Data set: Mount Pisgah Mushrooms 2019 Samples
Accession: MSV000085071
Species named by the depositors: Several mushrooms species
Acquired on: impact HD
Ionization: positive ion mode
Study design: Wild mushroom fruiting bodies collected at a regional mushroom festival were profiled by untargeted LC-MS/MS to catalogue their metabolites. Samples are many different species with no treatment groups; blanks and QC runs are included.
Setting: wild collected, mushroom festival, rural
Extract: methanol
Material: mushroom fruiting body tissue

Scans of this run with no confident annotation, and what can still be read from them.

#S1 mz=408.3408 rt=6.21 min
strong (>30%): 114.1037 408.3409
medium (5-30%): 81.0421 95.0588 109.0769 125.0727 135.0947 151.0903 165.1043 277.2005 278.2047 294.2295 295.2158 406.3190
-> By mass alone: 109.0769 C6H9N2+. No formula scored well. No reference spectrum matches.

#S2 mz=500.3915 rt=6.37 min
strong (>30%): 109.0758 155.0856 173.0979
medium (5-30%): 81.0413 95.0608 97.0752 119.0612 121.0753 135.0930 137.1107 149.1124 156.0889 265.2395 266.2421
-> By mass alone: 155.0856 C12H11+, 121.0753 C7H9N2+, 109.0758 C6H9N2+, 97.0752 C5H9N2+, 95.0608 C5H7N2+. No formula scored well. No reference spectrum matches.

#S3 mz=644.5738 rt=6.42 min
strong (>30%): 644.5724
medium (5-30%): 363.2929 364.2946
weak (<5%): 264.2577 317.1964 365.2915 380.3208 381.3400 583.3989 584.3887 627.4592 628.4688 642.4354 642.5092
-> Ranked ion formulas (unconfirmed): C40H74N3O3+ (score 0.10, explains 30%). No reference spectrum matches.
